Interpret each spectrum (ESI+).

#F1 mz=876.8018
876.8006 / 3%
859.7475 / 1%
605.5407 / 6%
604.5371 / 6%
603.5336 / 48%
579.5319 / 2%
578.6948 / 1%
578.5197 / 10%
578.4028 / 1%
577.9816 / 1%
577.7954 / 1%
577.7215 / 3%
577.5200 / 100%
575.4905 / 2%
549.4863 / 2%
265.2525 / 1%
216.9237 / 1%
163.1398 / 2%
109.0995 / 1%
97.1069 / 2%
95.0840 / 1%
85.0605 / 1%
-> Composition C55H106NO6+; not identified further. This scan alone may not settle the call. Eluted at 657 s.

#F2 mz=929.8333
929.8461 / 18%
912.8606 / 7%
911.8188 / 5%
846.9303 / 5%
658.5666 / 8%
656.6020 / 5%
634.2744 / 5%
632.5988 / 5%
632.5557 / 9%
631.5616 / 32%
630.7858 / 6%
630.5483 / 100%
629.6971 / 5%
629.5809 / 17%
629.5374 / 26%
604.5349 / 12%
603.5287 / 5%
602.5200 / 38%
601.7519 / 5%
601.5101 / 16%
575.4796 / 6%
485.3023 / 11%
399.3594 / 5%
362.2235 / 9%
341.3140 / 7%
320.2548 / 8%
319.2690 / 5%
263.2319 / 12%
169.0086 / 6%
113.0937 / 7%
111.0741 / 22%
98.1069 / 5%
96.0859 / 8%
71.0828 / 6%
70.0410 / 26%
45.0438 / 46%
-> Best ion formula, uncertain: C59H110NO6+. What was isolated is the M+1 isotope of that ion. Eluted at 660 s.

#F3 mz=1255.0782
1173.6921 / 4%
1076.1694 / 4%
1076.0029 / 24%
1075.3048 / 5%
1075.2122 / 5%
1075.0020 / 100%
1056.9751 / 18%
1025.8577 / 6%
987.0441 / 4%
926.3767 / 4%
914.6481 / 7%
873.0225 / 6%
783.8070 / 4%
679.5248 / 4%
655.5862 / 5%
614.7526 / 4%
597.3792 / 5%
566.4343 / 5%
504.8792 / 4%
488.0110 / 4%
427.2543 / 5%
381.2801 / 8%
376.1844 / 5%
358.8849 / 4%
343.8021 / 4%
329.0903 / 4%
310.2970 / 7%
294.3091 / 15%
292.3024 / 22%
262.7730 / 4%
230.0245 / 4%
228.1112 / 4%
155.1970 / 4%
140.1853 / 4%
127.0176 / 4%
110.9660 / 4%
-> Best ion formula, uncertain: C78H144NO10+. Estimated probability 0.58. Eluted at 659 s.

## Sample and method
Run type: pooled QC
Method: Q-TOF LC-MS/MS positive mode
Study: Metabolomics Workbench ST000330 - GNPS - Effects of Zinc on GI tract metabolites (Part 1: Esophagus)
MassIVE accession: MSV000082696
